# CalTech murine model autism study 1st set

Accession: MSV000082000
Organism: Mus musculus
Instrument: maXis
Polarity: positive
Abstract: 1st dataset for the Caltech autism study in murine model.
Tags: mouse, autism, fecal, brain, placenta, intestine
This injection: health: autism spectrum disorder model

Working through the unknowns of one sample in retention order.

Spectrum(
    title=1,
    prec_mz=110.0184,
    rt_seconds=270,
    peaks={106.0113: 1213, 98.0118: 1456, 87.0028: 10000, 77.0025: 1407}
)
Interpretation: Reads as magnesium adduct ion (MgC2H7O2Na+). A better scan would help confirm this.

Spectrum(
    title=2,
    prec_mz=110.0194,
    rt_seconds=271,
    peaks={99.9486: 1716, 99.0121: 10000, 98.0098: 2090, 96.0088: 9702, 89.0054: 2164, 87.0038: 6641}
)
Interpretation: Reads as magnesium adduct ion (MgC2H7O2Na+). A better scan would help confirm this.

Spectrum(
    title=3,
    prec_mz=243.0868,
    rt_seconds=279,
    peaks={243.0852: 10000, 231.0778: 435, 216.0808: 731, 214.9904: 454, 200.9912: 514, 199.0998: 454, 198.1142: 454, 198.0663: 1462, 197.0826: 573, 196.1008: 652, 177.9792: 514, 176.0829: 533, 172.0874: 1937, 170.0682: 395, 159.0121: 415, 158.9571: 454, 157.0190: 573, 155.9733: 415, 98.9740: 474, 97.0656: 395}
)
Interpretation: Ion formula probably C12H11N4O2+.

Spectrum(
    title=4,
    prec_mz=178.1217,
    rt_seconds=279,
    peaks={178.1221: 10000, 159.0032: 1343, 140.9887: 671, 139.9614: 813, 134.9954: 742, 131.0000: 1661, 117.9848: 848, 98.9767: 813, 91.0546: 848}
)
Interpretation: Composition C11H16NO+; not identified further. A better scan would help confirm this.

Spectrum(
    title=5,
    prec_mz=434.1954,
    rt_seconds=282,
    peaks={434.1937: (10000, "C18H32N3O7S+ precursor"), 432.6923: 558, 415.2526: 739, 394.1686: 757, 371.1632: (685, "C17H27N2O5S+ loss of CH5NO2"), 359.1624: (3821, "C16H27N2O5S+ loss of C2H5NO2"), 359.1097: 630, 342.6552: 829, 326.0948: 558, 305.1526: (2974, "C13H25N2O4S+"), 302.1122: (685, "C15H16N3O4+"), 287.1391: 1927, 255.9956: 775, 202.1229: 1225, 197.1069: (594, "C13H13N2+"), 196.9406: 522, 179.0484: 1639, 177.9939: 522, 162.0243: (1658, "C8H6N2S+•"), 161.0781: 594, 159.0816: 5083, 159.0136: (649, "C9H5NS+•"), 143.0840: (576, "C11H11+"), 142.0293: 847, 129.0651: (739, "C5H9N2O2+"), 127.1076: 973, 109.0986: 540, 76.0217: (1639, "C2H6NS+")}
)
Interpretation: Ion formula probably C18H32N3O7S+. A better scan would help confirm this.
Structure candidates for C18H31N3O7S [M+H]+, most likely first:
CCCCCC(=O)CCSCC(NC(=O)CCC(N)C(=O)O)C(=O)NCC(=O)O (in silico), p=12%
other, p=88%

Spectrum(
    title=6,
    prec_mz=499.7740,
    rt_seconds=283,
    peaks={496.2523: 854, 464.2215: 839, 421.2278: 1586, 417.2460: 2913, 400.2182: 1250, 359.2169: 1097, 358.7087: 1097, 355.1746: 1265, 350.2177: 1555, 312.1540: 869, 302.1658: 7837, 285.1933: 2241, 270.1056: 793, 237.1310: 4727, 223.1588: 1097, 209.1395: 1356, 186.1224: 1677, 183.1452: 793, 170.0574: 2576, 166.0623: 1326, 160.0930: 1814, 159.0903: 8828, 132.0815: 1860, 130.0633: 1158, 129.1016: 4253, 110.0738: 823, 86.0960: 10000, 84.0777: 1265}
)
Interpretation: No annotation.

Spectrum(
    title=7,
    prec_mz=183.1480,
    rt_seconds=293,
    peaks={183.1478: (10000, "C10H19N2O+ precursor"), 176.0787: 241, 171.0786: 296, 165.9613: 208, 165.0714: 186, 161.0285: 406, 159.9696: 866, 158.0090: 241, 157.1385: 1952, 156.1379: (6338, "C9H18NO+ loss of HCN"), 155.0775: 307, 144.0271: 493, 141.9570: 1941, 141.9049: 252, 140.9492: 351, 140.0010: 230, 137.0973: 351, 134.9848: 132, 134.9286: 197, 131.9739: 241, 123.0535: 296, 119.0366: 340, 117.9758: 241, 113.9627: 274, 97.9666: 603, 79.0537: (274, "C6H7+")}
)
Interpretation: Ion C10H19N2O+, likely [M+H]+ of C10H18N2O; structure open. A better scan would help confirm this.

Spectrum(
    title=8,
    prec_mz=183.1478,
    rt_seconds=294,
    peaks={183.1502: (4360, "C10H19N2O+ precursor"), 179.0206: 465, 173.0967: 959, 173.0222: 785, 168.9518: 552, 160.9653: 756, 160.0010: 959, 159.9712: 3662, 158.9787: 843, 157.8870: 494, 157.1331: (698, "C8H17N2O+ loss of C2H2"), 156.9884: 523, 156.1382: (10000, "C9H18NO+ loss of HCN"), 155.9938: 959, 149.0464: 785, 147.0440: 872, 143.0866: 552, 141.9556: 2791, 136.0719: 727, 130.9874: 756, 129.0720: 610, 126.9739: 581, 125.9818: 640, 116.0566: 901, 115.0691: 378, 98.9724: 523, 85.0637: (610, "C5H9O+ loss of C5H10N2"), 83.0451: 581}
)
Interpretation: Ion C10H19N2O+, likely [M+H]+ of C10H18N2O; structure open. A better scan would help confirm this.

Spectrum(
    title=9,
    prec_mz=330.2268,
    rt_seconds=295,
    peaks={330.2268: (10000, "C17H32NO5+ precursor"), 328.2071: 148, 314.1050: 119, 309.9609: 129, 291.0315: 153, 272.1610: 114, 271.1480: 307, 268.1297: 198, 261.1282: 148, 255.1178: 178, 252.1881: 183, 248.0530: 178, 237.1118: 114, 223.9439: 109, 195.0326: 178, 189.1516: 138, 184.0699: 148, 183.9992: 124, 169.1214: (129, "C10H17O2+"), 145.0467: 119, 144.1037: 381, 137.0060: 163, 128.1107: 292, 127.1106: (994, "C8H15O+"), 109.1001: (1796, "C8H13+"), 92.1014: 109, 85.0631: 124, 85.0281: (223, "C4H5O2+")}
)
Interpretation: Ion formula probably C17H32NO5+.

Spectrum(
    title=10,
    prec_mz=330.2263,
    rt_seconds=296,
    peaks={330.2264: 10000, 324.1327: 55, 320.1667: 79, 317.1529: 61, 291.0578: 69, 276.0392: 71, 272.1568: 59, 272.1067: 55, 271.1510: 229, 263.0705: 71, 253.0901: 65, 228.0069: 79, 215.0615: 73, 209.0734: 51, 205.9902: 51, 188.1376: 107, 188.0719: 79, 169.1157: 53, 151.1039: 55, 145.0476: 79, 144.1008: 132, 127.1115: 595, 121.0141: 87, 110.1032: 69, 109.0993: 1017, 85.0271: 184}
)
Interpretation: Ion formula probably C17H32NO5+. A better scan would help confirm this.

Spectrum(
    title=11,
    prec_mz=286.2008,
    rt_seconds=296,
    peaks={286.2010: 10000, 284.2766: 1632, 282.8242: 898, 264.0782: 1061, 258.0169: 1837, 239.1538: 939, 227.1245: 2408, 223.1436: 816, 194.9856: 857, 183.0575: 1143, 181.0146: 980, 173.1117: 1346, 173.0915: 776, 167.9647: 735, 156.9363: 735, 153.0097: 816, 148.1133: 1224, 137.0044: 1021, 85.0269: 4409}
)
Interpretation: Composition C15H28NO4+; not identified further. A better scan would help confirm this. Much of the strong signal is not assigned to this ion.

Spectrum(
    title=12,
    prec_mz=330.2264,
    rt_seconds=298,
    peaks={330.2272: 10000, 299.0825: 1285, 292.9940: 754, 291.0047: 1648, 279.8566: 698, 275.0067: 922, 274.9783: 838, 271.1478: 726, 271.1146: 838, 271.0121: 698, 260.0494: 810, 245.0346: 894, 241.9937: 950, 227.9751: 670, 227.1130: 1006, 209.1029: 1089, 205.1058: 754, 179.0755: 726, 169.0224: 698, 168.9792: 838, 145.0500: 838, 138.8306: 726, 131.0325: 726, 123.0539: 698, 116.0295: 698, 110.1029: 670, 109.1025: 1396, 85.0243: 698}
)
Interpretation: Composition C17H32NO5+; not identified further. A better scan would help confirm this.

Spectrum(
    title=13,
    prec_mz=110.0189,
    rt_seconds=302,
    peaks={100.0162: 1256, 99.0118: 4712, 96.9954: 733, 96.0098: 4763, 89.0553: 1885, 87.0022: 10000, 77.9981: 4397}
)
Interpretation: Reads as magnesium adduct ion (MgC2H7O2Na+).

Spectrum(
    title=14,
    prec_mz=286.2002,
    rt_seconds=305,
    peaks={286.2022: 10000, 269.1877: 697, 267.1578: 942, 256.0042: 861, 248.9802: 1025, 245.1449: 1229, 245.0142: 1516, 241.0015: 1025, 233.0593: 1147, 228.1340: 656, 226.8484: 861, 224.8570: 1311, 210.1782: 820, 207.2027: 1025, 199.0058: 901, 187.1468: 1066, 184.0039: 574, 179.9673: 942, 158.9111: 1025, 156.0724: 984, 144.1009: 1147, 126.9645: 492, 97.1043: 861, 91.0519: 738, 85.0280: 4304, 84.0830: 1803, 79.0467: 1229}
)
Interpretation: No annotation.

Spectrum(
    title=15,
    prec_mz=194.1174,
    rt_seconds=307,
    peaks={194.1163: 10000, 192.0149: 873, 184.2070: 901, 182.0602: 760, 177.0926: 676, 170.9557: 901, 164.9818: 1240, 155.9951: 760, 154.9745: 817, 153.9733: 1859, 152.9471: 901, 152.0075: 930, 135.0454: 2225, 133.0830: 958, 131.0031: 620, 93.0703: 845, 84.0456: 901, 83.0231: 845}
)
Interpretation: Ion formula probably C11H16NO2+. A better scan would help confirm this.

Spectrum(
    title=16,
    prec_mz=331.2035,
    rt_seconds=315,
    peaks={331.2039: (10000, "C16H31N2O3S+ precursor"), 328.1729: 141, 315.1799: 141, 314.1747: 557, 299.0262: 141, 296.1723: 193, 291.0244: 133, 286.1828: (634, "C15H28NO2S+ loss of CH3NO"), 285.1964: 167, 281.1931: 154, 279.0103: 146, 269.1969: 176, 269.1735: 197, 268.1721: (1440, "C15H26NOS+ loss of CH5NO2"), 251.1473: 703, 242.1574: 270, 241.1584: 231, 240.1778: (210, "C14H26NS+ loss of C2H5NO3"), 225.1291: (184, "C13H21OS+"), 210.1832: (1719, "C13H24NO+"), 208.0821: 159, 191.1477: 163, 173.1301: 163, 147.0791: (141, "C10H11O+"), 135.0003: 146, 130.0726: 176, 109.1005: (141, "C8H13+"), 97.0101: (334, "C5H5S+")}
)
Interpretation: Composition C16H31N2O3S+; not identified further. A better scan would help confirm this.

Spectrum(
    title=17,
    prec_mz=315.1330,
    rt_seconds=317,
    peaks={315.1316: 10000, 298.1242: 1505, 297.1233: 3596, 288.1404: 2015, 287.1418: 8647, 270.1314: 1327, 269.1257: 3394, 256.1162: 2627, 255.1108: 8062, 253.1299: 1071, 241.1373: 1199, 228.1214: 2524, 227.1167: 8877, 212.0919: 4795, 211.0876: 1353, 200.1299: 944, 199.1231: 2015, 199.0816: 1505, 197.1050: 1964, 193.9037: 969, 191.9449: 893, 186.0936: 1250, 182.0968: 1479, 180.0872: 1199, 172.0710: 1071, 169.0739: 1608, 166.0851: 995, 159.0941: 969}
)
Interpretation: Ion C17H19N2O4+, likely [M+H]+ of C17H18N2O4; structure open.

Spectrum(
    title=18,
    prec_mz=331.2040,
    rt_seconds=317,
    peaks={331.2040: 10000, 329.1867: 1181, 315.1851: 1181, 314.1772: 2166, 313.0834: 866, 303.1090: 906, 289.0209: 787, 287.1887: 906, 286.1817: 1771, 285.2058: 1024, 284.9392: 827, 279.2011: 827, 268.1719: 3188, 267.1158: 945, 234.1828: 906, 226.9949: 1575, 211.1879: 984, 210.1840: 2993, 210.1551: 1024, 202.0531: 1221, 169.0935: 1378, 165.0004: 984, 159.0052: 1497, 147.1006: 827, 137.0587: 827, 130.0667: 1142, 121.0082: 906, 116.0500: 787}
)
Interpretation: Composition C16H31N2O3S+; not identified further. A better scan would help confirm this.

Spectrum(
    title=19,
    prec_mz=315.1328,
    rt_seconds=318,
    peaks={315.1312: (7588, "C17H19N2O4+ precursor"), 308.1086: 589, 298.1383: 786, 297.1234: 8804, 292.9971: 571, 292.0800: 607, 288.1396: 1768, 287.1363: (5752, "C16H19N2O3+ loss of CO"), 270.2545: 589, 269.1267: (2981, "C16H17N2O2+ loss of CH2O2"), 260.0016: 714, 256.1166: 750, 255.1134: 5859, 253.1371: 714, 241.1255: 554, 232.0719: 554, 227.1165: (10000, "C14H15N2O+ loss of C3H4O3"), 226.1062: (589, "C11H16NO4+ loss of C6H3N"), 225.0388: 607, 216.9652: 607, 212.0959: 1196, 211.0852: (750, "C13H11N2O+"), 199.1227: (1571, "C13H15N2+"), 197.1098: 1036, 181.0915: 607, 167.0749: 696, 157.0028: 554, 134.9980: 536}
)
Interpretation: Ion C17H19N2O4+, likely [M+H]+ of C17H18N2O4; structure open. A better scan would help confirm this.
Structure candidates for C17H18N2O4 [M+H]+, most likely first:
C=CC1=C(C)C(=O)NC1=Cc1[nH]c(C=O)c(CCC(=O)O)c1C, p=17%
C=CC1=C(C)C(=Cc2[nH]c(C=O)c(CCC(=O)O)c2C)NC1=O, p=13%
other, p=70%
